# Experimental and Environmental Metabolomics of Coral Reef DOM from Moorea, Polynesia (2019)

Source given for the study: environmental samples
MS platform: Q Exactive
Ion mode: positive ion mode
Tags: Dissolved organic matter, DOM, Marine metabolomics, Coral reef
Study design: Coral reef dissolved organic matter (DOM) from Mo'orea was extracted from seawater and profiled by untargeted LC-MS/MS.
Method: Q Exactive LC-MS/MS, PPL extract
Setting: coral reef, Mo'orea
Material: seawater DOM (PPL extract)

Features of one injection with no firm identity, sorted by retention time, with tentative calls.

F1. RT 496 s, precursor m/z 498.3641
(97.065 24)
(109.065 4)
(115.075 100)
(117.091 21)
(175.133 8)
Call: Likely formula C24H48O9 ([M+NH4]+, ion C24H52NO9+). Estimated probability 0.89.
Peaks: 175.133 = C9H19O3+ | 117.091 = C6H13O2+ | 115.075 = C6H11O2+ | 109.065 = C7H9O+ | 97.065 = C6H9O+

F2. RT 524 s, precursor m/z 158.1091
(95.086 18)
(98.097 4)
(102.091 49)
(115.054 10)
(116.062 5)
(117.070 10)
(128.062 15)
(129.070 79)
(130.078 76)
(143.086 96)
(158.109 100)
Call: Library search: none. Formula: undetermined. Mass differences fit C2H4 to 130.078. Low-mass fragments fit 143.086 C11H11+, 129.070 C10H9+, 117.070 C9H9+, 115.054 C9H7+.

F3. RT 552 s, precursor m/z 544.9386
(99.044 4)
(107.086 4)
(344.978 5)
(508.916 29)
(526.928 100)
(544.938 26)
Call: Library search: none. Formula: undetermined. Mass differences fit H2O to 526.928, 2 H2O to 508.916.

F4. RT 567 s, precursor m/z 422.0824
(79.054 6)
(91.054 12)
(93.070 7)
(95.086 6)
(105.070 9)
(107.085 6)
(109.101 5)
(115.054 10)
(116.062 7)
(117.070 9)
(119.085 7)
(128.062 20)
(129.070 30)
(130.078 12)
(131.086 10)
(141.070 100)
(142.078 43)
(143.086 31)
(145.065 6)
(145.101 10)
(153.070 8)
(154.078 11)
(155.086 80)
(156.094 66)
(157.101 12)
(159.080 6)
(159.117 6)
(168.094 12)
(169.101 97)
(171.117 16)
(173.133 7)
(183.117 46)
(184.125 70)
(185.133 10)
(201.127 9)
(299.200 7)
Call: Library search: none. Candidate ion formulas, none certain: C23H18Cl2N3O+, score 0.33; C13H22NNaO11P+, score 0.21; C20H21ClNO5S+, score 0.14. Low-mass fragments fit 173.133 C13H17+, 171.117 C13H15+, 169.101 C13H13+, 159.117 C12H15+, 159.080 C11H11O+, 157.101 C12H13+, 155.086 C12H11+, 145.101 C11H13+, 143.086 C11H11+, 141.070 C11H9+, 131.086 C10H11+, 129.070 C10H9+, 119.085 C9H11+, 117.070 C9H9+, 115.054 C9H7+, 109.101 C8H13+, 107.085 C8H11+, 105.070 C8H9+, 95.086 C7H11+, 93.070 C7H9+, 91.054 C7H7+, 79.054 C6H7+.

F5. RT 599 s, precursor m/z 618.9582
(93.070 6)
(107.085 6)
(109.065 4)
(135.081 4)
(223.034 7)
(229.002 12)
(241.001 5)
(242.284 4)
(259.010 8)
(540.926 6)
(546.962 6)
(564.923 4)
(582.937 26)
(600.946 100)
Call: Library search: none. Formula: undetermined. Mass differences fit 2 H2O to 582.937. Low-mass fragments fit 107.085 C8H11+, 93.070 C7H9+.

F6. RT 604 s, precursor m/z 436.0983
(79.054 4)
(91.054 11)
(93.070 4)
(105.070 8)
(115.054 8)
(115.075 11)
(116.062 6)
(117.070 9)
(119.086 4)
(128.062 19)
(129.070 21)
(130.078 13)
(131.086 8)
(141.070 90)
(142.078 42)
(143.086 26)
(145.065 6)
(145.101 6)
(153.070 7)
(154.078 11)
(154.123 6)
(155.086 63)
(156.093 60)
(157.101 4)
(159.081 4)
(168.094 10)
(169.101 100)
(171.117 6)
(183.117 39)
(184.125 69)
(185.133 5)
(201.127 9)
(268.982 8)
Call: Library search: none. Candidate ion formulas, none certain: C18H18N3O10+, score 0.30. Low-mass fragments fit 171.117 C13H15+, 169.101 C13H13+, 155.086 C12H11+, 154.123 C9H16NO+, 145.101 C11H13+, 143.086 C11H11+, 141.070 C11H9+, 131.086 C10H11+, 129.070 C10H9+, 117.070 C9H9+, 115.075 C6H11O2+, 115.054 C9H7+, 105.070 C8H9+, 91.054 C7H7+.

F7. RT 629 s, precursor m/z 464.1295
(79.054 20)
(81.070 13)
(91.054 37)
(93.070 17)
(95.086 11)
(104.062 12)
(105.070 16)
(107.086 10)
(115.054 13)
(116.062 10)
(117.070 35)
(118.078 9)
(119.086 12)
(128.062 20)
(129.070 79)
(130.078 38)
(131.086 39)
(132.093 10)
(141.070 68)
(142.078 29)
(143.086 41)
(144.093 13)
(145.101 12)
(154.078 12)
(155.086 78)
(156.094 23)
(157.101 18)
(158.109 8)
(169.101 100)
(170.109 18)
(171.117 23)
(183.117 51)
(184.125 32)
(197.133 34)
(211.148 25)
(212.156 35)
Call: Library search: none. Candidate ion formulas, none certain: C16H28NNaO11P+, score 0.13; C20H22N3O10+, score 0.10. Low-mass fragments fit 171.117 C13H15+, 169.101 C13H13+, 157.101 C12H13+, 155.086 C12H11+, 145.101 C11H13+, 143.086 C11H11+, 141.070 C11H9+, 131.086 C10H11+, 129.070 C10H9+, 119.086 C9H11+, 117.070 C9H9+, 115.054 C9H7+, 107.086 C8H11+, 105.070 C8H9+, 95.086 C7H11+, 93.070 C7H9+, 91.054 C7H7+, 81.070 C6H9+, 79.054 C6H7+. Commonly read as 91.054 (benzyl or tropylium), though other structures fit.

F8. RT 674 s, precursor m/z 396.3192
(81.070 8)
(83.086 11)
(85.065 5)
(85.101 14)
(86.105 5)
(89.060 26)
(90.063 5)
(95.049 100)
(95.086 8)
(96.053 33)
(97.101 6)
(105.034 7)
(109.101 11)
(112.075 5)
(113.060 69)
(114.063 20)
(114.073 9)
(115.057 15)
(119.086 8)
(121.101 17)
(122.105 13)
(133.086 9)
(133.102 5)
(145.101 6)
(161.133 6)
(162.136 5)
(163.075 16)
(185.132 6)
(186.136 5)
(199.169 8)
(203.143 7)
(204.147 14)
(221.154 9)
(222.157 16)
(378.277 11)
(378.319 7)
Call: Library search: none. Formula: undetermined. Low-mass fragments fit 161.133 C12H17+, 145.101 C11H13+, 133.102 C10H13+, 133.086 C6H13O3+, 121.101 C9H13+, 119.086 C9H11+, 113.060 C6H9O2+, 112.075 C6H10NO+, 109.101 C8H13+, 97.101 C7H13+, 95.086 C7H11+, 95.049 C6H7O+, 89.060 C4H9O2+, 85.101 C6H13+, 85.065 C5H9O+, 83.086 C6H11+, 81.070 C6H9+. Commonly read as 89.060 (polyethylene glycol unit), though other structures fit.
